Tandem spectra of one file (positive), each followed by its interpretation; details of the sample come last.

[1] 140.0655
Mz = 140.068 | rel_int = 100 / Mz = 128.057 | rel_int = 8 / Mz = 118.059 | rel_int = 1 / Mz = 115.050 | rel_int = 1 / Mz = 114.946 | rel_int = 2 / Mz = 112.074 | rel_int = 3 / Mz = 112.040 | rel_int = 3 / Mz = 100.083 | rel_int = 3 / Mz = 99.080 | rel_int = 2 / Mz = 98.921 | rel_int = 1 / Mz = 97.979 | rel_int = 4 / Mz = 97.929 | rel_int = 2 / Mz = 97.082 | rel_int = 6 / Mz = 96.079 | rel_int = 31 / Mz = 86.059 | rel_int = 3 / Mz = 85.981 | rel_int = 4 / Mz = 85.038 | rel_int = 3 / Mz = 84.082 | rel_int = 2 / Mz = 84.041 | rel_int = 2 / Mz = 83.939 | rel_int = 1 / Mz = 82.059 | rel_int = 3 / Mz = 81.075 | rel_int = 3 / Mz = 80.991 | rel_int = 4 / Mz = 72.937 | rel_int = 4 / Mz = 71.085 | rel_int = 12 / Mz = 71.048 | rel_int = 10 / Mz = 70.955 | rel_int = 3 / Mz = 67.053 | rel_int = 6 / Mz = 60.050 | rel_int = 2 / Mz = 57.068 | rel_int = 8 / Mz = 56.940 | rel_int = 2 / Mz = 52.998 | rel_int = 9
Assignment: Losses from the precursor: C3H9N to 80.991. Retention 112 s.

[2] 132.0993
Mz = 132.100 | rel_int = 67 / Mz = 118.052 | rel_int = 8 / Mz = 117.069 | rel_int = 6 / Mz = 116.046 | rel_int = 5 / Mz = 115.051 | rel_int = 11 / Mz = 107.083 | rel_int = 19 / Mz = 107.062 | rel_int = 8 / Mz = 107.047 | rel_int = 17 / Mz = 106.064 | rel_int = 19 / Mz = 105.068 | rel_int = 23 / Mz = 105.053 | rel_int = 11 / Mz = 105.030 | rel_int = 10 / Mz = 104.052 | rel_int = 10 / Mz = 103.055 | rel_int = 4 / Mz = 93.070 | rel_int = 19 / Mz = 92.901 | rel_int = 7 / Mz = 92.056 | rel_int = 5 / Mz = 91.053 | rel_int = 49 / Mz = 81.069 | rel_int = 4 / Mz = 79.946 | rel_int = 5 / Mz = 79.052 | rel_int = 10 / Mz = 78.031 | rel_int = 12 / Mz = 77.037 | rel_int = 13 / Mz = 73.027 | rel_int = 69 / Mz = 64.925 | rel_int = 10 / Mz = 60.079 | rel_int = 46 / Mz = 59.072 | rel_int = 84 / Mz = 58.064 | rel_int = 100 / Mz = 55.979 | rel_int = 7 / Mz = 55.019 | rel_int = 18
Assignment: Losses from the precursor: C3H9N to 73.027. By mass alone: 73.027 C3H5O2+, 60.079 C3H10N+, 58.064 C3H8N+. Retention 111 s.

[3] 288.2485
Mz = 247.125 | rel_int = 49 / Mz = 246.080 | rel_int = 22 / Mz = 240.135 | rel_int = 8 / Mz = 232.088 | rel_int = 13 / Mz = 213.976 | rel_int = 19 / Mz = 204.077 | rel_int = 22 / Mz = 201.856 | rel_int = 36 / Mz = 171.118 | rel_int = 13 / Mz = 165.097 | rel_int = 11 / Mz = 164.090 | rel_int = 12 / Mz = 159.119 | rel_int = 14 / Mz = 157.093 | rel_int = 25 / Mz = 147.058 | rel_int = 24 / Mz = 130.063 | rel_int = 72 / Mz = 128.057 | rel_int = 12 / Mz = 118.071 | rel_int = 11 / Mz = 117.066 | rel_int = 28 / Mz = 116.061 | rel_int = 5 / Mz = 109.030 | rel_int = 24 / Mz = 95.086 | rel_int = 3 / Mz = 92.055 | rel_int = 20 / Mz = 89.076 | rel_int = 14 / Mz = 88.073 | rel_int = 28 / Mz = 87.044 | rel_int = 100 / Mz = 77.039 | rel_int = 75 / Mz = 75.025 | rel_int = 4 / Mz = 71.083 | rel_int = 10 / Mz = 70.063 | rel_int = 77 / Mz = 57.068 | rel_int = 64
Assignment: By mass alone: 87.044 C4H7O2+, 77.039 C6H5+, 57.068 C4H9+. Retention 111 s.

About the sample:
Organism or sample type: Antarctic bacteria
Instrument: Agilent QTOF
Sample: medium: YEME; treatment: untreated control
Data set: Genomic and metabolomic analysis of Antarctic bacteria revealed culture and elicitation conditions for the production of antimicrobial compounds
Keywords: Metabolome, Antarctic, Bacteria
MassIVE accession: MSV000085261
